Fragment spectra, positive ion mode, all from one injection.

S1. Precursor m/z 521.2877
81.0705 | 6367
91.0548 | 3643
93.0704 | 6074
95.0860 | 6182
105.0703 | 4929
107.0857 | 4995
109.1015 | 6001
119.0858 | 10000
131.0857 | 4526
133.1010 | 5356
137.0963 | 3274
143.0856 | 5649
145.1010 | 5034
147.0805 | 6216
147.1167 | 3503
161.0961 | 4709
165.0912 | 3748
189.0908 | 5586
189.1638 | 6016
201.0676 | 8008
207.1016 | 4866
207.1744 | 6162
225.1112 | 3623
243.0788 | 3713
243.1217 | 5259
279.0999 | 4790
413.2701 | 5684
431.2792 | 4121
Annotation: Fragments with one fitting formula: 147.1167 C11H15+, 145.1010 C11H13+, 143.0856 C11H11+, 137.0963 C9H13O+, 133.1010 C10H13+, 131.0857 C10H11+, 119.0858 C9H11+, 109.1015 C8H13+, 107.0857 C8H11+, 105.0703 C8H9+, 95.0860 C7H11+, 93.0704 C7H9+, 91.0548 C7H7+, 81.0705 C6H9+. Often a marker: 91.0548 (benzyl or tropylium); isomers are possible. No formula scored well. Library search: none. Retention 7.4 min.

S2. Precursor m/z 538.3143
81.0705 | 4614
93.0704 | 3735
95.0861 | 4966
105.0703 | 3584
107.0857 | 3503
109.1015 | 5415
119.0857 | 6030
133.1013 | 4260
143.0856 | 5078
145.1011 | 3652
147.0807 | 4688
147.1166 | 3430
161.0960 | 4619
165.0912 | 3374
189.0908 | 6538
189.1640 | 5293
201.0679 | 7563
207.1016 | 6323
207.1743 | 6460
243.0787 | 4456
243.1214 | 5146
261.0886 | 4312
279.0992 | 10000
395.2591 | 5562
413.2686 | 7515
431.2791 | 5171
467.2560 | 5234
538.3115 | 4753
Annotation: Fragments with one fitting formula: 147.1166 C11H15+, 145.1011 C11H13+, 143.0856 C11H11+, 133.1013 C10H13+, 119.0857 C9H11+, 109.1015 C8H13+, 107.0857 C8H11+, 105.0703 C8H9+, 95.0861 C7H11+, 93.0704 C7H9+, 81.0705 C6H9+. Formula candidates: C25H49NO9P+ (score 0.37, explains 95%). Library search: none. Retention 7.4 min.

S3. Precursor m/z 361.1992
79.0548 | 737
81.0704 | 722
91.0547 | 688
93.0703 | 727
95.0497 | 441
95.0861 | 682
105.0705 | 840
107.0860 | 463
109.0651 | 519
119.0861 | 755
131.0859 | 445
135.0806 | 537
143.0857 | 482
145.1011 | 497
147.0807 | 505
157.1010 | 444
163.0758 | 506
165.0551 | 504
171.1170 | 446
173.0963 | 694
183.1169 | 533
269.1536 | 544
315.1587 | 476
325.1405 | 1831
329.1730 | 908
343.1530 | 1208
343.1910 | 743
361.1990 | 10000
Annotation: Losses from the precursor: CH4O to 329.1730, C2H6O to 315.1587. Fragments with one fitting formula: 171.1170 C13H15+, 157.1010 C12H13+, 145.1011 C11H13+, 143.0857 C11H11+, 135.0806 C9H11O+, 131.0859 C10H11+, 119.0861 C9H11+, 109.0651 C7H9O+, 107.0860 C8H11+, 105.0705 C8H9+, 95.0861 C7H11+, 95.0497 C6H7O+, 93.0703 C7H9+, 91.0547 C7H7+, 81.0704 C6H9+, 79.0548 C6H7+. Often a marker: 91.0547 (benzyl or tropylium); isomers are possible. No formula scored well. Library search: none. Retention 7.5 min.

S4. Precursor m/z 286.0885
182.0496 | 1360 [C6H8N5S+ (C5H9Cl lost)]
194.0495 | 6055 [C7H8N5S+ (C4H9Cl lost)]
250.1120 | 10000 [C11H16N5S+ (HCl lost)]
271.2141 | 445
286.0895 | 1164 [C11H17ClN5S+ precursor]
Annotation: C11H17ClN5S+; most likely C11H16ClN5S as [M+H]+. No structure assigned. Retention 7.6 min.

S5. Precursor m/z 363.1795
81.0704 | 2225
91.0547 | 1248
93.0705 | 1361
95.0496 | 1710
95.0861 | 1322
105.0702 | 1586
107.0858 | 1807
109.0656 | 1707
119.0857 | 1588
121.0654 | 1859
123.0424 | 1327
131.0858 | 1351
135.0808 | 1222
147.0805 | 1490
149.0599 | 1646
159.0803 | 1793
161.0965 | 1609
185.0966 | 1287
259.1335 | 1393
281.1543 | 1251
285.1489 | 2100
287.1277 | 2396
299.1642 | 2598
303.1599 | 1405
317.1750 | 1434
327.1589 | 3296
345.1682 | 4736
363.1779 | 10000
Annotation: Losses from the precursor: 2 H2O to 327.1589, CH2O2 to 317.1750, C2H4O2 to 303.1599, CH2O2 + H2O to 299.1642. Fragments with one fitting formula: 135.0808 C9H11O+, 131.0858 C10H11+, 121.0654 C8H9O+, 119.0857 C9H11+, 107.0858 C8H11+, 105.0702 C8H9+, 95.0861 C7H11+, 95.0496 C6H7O+, 93.0705 C7H9+, 91.0547 C7H7+, 81.0704 C6H9+. Often a marker: 91.0547 (benzyl or tropylium); isomers are possible. No formula scored well. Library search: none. Retention 7.6 min.

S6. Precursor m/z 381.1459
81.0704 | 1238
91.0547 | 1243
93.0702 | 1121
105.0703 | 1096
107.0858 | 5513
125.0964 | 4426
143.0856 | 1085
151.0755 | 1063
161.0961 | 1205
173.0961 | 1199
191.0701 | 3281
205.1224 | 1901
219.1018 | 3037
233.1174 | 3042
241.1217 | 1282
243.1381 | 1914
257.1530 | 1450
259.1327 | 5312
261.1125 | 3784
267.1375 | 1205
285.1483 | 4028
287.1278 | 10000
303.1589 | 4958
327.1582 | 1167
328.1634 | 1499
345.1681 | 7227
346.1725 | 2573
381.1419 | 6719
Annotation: Fragments with one fitting formula: 143.0856 C11H11+, 125.0964 C8H13O+, 107.0858 C8H11+, 105.0703 C8H9+, 93.0702 C7H9+, 91.0547 C7H7+, 81.0704 C6H9+. No formula scored well. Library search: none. Retention 7.6 min.

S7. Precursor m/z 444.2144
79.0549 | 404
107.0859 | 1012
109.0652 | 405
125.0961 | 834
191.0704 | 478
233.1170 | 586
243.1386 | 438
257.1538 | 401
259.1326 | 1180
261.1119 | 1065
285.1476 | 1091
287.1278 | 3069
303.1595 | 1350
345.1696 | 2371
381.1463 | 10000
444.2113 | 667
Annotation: Formula candidates: C21H35NO7P+ (score 0.62, explains 95%). If right, neutral C21H34NO7P, [M+H]+. If C21H35NO7P+: fragments: 381.1463 C19H26O6P+, 303.1595 C18H23O4+, 261.1119 C15H17O4+, 259.1326 C16H19O3+, 257.1538 C17H21O2+, 243.1386 C16H19O2+, 233.1170 C14H17O3+, 191.0704 C11H11O3+, 125.0961 C8H13O+, 109.0652 C7H9O+, 107.0859 C8H11+, 79.0549 C6H7+. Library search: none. Retention 7.6 min.

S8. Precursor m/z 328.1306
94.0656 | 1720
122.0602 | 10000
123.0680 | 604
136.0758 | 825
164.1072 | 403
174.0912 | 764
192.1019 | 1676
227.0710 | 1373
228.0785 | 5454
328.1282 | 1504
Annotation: Fragments with one fitting formula: 136.0758 C8H10NO+, 122.0602 C7H8NO+, 94.0656 C6H8N+. Formula candidates: C16H23ClNO4+ (score 0.11, explains 94%). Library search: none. Retention 7.6 min.

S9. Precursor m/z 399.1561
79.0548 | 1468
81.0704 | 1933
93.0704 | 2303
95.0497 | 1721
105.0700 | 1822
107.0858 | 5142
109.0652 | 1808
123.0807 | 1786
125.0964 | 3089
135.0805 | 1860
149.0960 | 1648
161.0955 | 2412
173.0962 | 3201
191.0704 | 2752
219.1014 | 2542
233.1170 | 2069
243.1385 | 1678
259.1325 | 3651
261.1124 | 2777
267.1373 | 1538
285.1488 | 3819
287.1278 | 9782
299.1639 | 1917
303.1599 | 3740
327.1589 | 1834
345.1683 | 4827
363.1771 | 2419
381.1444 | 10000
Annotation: Probably not a sample metabolite as such: calcium adduct ion, CaC17H29NO7+. Retention 7.7 min.

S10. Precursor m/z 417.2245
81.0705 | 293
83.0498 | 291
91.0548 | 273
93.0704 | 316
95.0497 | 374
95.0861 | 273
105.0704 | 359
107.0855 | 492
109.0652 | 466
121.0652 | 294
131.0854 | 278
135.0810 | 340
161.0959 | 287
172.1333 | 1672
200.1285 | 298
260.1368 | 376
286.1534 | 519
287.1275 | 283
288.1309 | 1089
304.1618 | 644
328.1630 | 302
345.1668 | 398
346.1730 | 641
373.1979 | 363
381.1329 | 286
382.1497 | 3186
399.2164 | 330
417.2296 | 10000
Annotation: Fragments with one fitting formula: 172.1333 C9H18NO2+, 135.0810 C9H11O+, 131.0854 C10H11+, 121.0652 C8H9O+, 109.0652 C7H9O+, 107.0855 C8H11+, 105.0704 C8H9+, 95.0861 C7H11+, 95.0497 C6H7O+, 93.0704 C7H9+, 91.0548 C7H7+, 83.0498 C5H7O+, 81.0705 C6H9+. No formula scored well. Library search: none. Retention 7.7 min.

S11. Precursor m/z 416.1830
107.0859 | 1140 [C8H11+]
125.0963 | 958 [C8H13O+]
191.0704 | 766 [C11H11O3+]
219.1014 | 620 [C13H15O3+ (C7H16ClNO3 lost)]
233.1169 | 767 [C14H17O3+ (C6H14ClNO3 lost)]
257.1534 | 412 [C17H21O2+ (C3H10ClNO4 lost)]
259.1330 | 1008
261.1115 | 916
285.1481 | 1157 [C18H21O3+ (C2H10ClNO3 lost)]
287.1277 | 2917 [C17H19O4+ (C3H12ClNO2 lost)]
299.1638 | 496 [C19H23O3+ (CH8ClNO3 lost)]
303.1590 | 1549 [C18H23O4+ (C2H8ClNO2 lost)]
327.1597 | 753
339.1364 | 446 [C18H24ClO4+ (C2H7NO2 lost)]
345.1697 | 2163 [C17H28ClNO4+•]
381.1460 | 10000 [C20H26ClO5+ (H2O + NH3 lost)]
Annotation: Best ion formula, uncertain: C20H31ClNO6+. Another ion of the same compound would help confirm this. Retention 7.7 min.

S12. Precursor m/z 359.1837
79.0550 | 470 [C6H7+]
81.0705 | 671 [C6H9+]
91.0548 | 653 [C7H7+]
93.0704 | 995 [C7H9+]
95.0493 | 520 [C6H7O+]
95.0862 | 545 [C7H11+]
97.0653 | 615 [C6H9O+]
105.0702 | 1069 [C8H9+]
107.0496 | 442 [C7H7O+]
107.0857 | 600 [C8H11+]
109.0653 | 685 [C7H9O+]
117.0701 | 798 [C9H9+]
119.0857 | 761 [C9H11+]
129.0701 | 575 [C10H9+]
131.0858 | 696 [C10H11+]
133.1013 | 572 [C10H13+]
135.0805 | 506 [C9H11O+]
143.0861 | 495 [C11H11+]
145.1016 | 601 [C11H13+]
147.0809 | 428 [C10H11O+]
171.1179 | 482 [C13H15+ (C6H13NaO5 lost)]
183.1173 | 428 [C14H15+ (C5H13NaO5 lost)]
197.0965 | 420 [C14H13O+ (C5H15NaO4 lost)]
239.1063 | 475 [C16H15O2+ (C3H13NaO3 lost)]
257.1164 | 579 [C16H17O3+ (C3H11NaO2 lost)]
285.1126 | 1342
303.1230 | 459
359.1835 | 10000 [C19H28NaO5+ precursor]
Annotation: Best ion formula, uncertain: C19H28NaO5+. Another ion of the same compound would help confirm this. Retention 7.7 min.

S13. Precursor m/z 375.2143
79.0549 | 358 [C6H7+]
81.0707 | 321 [C6H9+]
91.0548 | 475 [C7H7+]
93.0707 | 552 [C7H9+]
95.0500 | 418 [C6H7O+]
95.0864 | 354 [C7H11+]
105.0705 | 347 [C8H9+]
107.0861 | 296 [C8H11+]
109.0655 | 420 [C7H9O+]
117.0705 | 298 [C9H9+]
119.0861 | 329 [C9H11+]
121.0651 | 776 [C8H9O+]
121.1018 | 334 [C9H13+]
129.0704 | 309 [C10H9+]
131.0857 | 485 [C10H11+]
133.1015 | 308 [C10H13+]
135.0808 | 365 [C9H11O+]
143.0859 | 435 [C11H11+]
145.0650 | 299 [C10H9O+]
145.1016 | 450 [C11H13+]
147.0808 | 347 [C10H11O+]
149.0967 | 367 [C10H13O+]
157.1021 | 439 [C12H13+]
189.0902 | 306 [C12H13O2+ (C8H19NaO3 lost)]
339.1776 | 2273
357.1692 | 462
357.2065 | 671
375.2163 | 10000 [C20H32NaO5+ precursor]
Annotation: Best ion formula, uncertain: C20H32NaO5+. Retention 7.8 min.
Possible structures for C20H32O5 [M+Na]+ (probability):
- PGI2, CCCCCC(O)C=CC1C(O)CC2OC(=CCCCC(=O)O)CC21 20%
- not listed 80%

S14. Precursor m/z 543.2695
275.1635 | 457 [C17H23O3+]
283.1154 | 1113 [C12H20NaO6+]
489.2808 | 499
507.2930 | 10000 [C26H44NaO8+ (HCl lost)]
543.2712 | 7603 [C26H45ClNaO8+ precursor]
Annotation: Best ion formula, uncertain: C26H45ClNaO8+. Retention 7.8 min.

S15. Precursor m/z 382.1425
112.0219 | 1110 [C5H6NS+]
125.0235 | 5879 [C6H5O3+]
128.0530 | 1897 [C6H10NS+]
137.0961 | 753 [C9H13O+]
139.0323 | 945 [C6H7N2S+]
157.0430 | 10000 [C6H9N2OS+]
171.0583 | 446 [C7H11N2OS+]
181.0860 | 2673 [C10H13O3+]
182.0934 | 577 [C8H12N3O2+]
198.1125 | 778 [C10H16NO3+ (C7H8N2O2S lost)]
202.0645 | 1940
340.0973 | 516 [C14H18N3O5S+ (C3H6 lost)]
347.1841 | 433
352.1455 | 626
382.1426 | 7280 [C17H24N3O5S+ precursor]
Annotation: Tentatively CCCC(NC(=O)C1(C)CSC(C(C)=NO)=N1)c1cc(OC)cc(=O)o1 or a related isomer (C17H23N3O5S, [M+H]+). Retention 7.8 min.
Possible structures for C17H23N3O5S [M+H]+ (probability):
- CCCC(NC(=O)C1(C)CSC(C(C)=NO)=N1)c1cc(OC)cc(=O)o1 37%
- CCCC(NC(=O)C1CSC(C(C)=NOC)=N1)c1cc(OC)cc(=O)o1 3%
- not listed 60%

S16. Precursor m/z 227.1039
79.0546 | 492 [C6H7+ (C7H9NaO2 lost)]
81.0704 | 420 [C6H9+ (C7H7NaO2 lost)]
84.9602 | 409
90.9771 | 4143
93.0703 | 781 [C7H9+ (C6H7NaO2 lost)]
95.0859 | 891 [C7H11+ (C6H5NaO2 lost)]
99.0443 | 367 [C5H7O2+ (C8H9Na lost)]
105.0702 | 431 [C8H9+ (C5H7NaO2 lost)]
107.0860 | 804 [C8H11+ (C5H5NaO2 lost)]
109.0650 | 564 [C7H9O+ (C6H7NaO lost)]
109.1014 | 698 [C8H13+ (C5H3NaO2 lost)]
121.1012 | 1005 [C9H13+ (C4H3NaO2 lost)]
123.0805 | 1147 [C8H11O+ (C5H5NaO lost)]
131.0857 | 417 [C10H11+ (C3H5NaO2 lost)]
133.1010 | 386 [C10H13+ (C3H3NaO2 lost)]
135.0806 | 380 [C9H11O+ (C4H5NaO lost)]
145.1008 | 592 [C11H13+ (C2H3NaO2 lost)]
149.0960 | 953 [C10H13O+ (C3H3NaO lost)]
158.9640 | 509
163.1114 | 377 [C11H15O+ (C2HNaO lost)]
167.0704 | 388
167.1070 | 373 [C10H15O2+ (C3HNa lost)]
185.0964 | 414 [C13H13O+ (H3NaO lost)]
191.1066 | 568 [C12H15O2+ (CHNa lost)]
209.0923 | 356
209.1171 | 384
209.1534 | 511
227.1043 | 10000 [C13H16NaO2+ precursor]
Annotation: The ion is C13H16NaO2+. Another ion of the same compound would help confirm this. Retention 7.8 min.

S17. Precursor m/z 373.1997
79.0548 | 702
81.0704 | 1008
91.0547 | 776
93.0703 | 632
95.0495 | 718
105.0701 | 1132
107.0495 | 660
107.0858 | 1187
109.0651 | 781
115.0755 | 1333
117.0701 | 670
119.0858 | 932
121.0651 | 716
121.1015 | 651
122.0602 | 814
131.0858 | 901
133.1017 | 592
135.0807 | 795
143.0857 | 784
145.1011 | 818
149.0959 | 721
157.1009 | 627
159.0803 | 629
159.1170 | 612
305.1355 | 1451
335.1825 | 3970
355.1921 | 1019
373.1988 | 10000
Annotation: Fragments with one fitting formula: 159.1170 C12H15+, 157.1009 C12H13+, 149.0959 C10H13O+, 145.1011 C11H13+, 143.0857 C11H11+, 135.0807 C9H11O+, 133.1017 C10H13+, 131.0858 C10H11+, 122.0602 C7H8NO+, 121.1015 C9H13+, 121.0651 C8H9O+, 119.0858 C9H11+, 117.0701 C9H9+, 115.0755 C6H11O2+, 109.0651 C7H9O+, 107.0858 C8H11+, 107.0495 C7H7O+, 105.0701 C8H9+, 95.0495 C6H7O+, 93.0703 C7H9+, 91.0547 C7H7+, 81.0704 C6H9+, 79.0548 C6H7+. Often a marker: 91.0547 (benzyl or tropylium); isomers are possible. No formula scored well. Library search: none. Retention 7.8 min.

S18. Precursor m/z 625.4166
100.1125 | 10000 [C6H14N+]
146.1175 | 1794 [C7H16NO2+]
170.1175 | 1555 [C9H16NO2+]
182.1540 | 433 [C11H20NO+]
210.1121 | 434 [C11H16NO3+]
285.1811 | 561 [C14H25N2O4+]
625.4166 | 2175 [C32H57N4O8+ precursor]
Annotation: Best ion formula, uncertain: C32H57N4O8+. Retention 7.9 min.

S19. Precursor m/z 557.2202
95.0859 | 192 [C7H11+]
105.0702 | 217 [C8H9+]
195.0628 | 2728 [C8H12NaO4+]
213.0735 | 1319 [C8H14NaO5+]
281.0993 | 4193 [C12H18NaO6+]
299.1095 | 2140 [C12H20NaO7+]
367.1369 | 2237 [C16H24NaO8+ (C8H14O5 lost)]
367.1837 | 172
385.1473 | 1425 [C16H26NaO9+ (C8H12O4 lost)]
453.1723 | 988 [C20H30NaO10+ (C4H8O3 lost)]
471.1858 | 768
557.2203 | 10000 [C24H38NaO13+ precursor]
Annotation: [M+Na]+ of C24H38O13, probably CC(O)CC(=O)OC(C)CC(=O)OC(C)CC(=O)OC(C)CC(=O)OC(C)CC(=O)OC(C)CC(=O)O. Retention 8.0 min.
Possible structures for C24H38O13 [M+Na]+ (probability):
- CC(O)CC(=O)OC(C)CC(=O)OC(C)CC(=O)OC(C)CC(=O)OC(C)CC(=O)OC(C)CC(=O)O 79%
- not listed 21%

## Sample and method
Source given for the study: environmental samples
Instrument: Q Exactive
This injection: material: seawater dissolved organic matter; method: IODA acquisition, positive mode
Study: IODA Seawater Metabolomics from California Redtide 2020
